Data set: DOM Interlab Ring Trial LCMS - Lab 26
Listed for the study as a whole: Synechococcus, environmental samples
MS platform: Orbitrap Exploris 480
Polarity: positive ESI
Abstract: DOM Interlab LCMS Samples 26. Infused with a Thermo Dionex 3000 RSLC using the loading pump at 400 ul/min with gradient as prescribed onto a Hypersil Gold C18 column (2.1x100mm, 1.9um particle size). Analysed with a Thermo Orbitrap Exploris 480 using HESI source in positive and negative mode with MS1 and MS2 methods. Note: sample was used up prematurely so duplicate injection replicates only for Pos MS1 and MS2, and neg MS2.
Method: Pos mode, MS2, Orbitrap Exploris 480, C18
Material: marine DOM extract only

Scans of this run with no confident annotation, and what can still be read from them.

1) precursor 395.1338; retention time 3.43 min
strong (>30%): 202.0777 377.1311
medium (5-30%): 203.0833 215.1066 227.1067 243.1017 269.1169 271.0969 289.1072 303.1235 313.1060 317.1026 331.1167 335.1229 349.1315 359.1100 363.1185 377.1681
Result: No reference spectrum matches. No formula scored well. Losses from the precursor: CH2O2 + H2O to 331.1167.

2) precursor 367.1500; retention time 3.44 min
strong (>30%): 202.0777 349.1375 367.1502 [precursor]
medium (5-30%): 138.0553 [C7H8NO2+] 203.0843 257.0816 [C15H13O4+] 261.1123 [C15H17O4+] 275.0901 285.1113 289.1074 [C16H17O5+ (loss of CH6N2O2)] 303.1204 307.1307 321.0976 [C16H17O7+ (loss of CH6N2)] 321.1359 323.1611 [C16H23N2O5+ (loss of CO2)] 331.1155 335.1247 [C16H19N2O6+ (loss of CH4O)] 349.0936
Result: Ion C17H23N2O7+, likely [M+H]+ of C17H22N2O7; structure open. This scan alone may not settle the call. Confidence 0.77.

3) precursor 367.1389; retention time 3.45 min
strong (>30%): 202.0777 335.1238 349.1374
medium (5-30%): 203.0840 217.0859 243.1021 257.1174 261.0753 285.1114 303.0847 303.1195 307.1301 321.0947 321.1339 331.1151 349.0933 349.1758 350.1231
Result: Best ion formula, uncertain: C18H23O8+. This scan alone may not settle the call.

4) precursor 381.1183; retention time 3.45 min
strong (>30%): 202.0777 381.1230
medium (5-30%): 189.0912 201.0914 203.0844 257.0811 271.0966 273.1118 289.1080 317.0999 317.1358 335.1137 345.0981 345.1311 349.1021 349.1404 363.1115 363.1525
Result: Best ion formula, uncertain: C18H21O9+. This ion alone may not settle the call.

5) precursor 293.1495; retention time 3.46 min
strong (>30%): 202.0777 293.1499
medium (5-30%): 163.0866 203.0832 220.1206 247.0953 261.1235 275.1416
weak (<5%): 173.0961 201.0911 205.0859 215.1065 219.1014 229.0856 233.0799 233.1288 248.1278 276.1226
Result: Best ion formula, uncertain: C15H21N2O4+.

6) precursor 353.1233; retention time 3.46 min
strong (>30%): 202.0777
medium (5-30%): 189.0911 [C12H13O2+] 203.0846 215.1068 [C14H15O2+] 233.1172 [C14H17O3+] 243.1020 [C15H15O3+] 247.0956 [C14H15O4+] 261.1110 271.0972 [C16H15O4+ (loss of CH6O4)] 275.0916 [C15H15O5+ (loss of C2H6O3)] 289.1057 307.1179 [C16H19O6+ (loss of CH2O2)] 317.1009 317.1391 321.1110 321.1441 335.1232 335.1621
Result: Ion C17H21O8+, likely [M+H]+ of C17H20O8; structure open. Confidence 0.86.

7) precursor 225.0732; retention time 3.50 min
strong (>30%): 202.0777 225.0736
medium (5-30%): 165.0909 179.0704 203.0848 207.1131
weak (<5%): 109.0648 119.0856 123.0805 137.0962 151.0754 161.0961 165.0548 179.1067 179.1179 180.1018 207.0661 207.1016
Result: Best ion formula, uncertain: C9H14NaO5+. The call may need more than this one scan.

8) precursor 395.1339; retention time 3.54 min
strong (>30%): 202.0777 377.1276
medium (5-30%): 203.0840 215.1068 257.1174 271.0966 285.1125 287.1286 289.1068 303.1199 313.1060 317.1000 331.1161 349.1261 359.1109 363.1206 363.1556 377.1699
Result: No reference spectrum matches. No formula scored well.
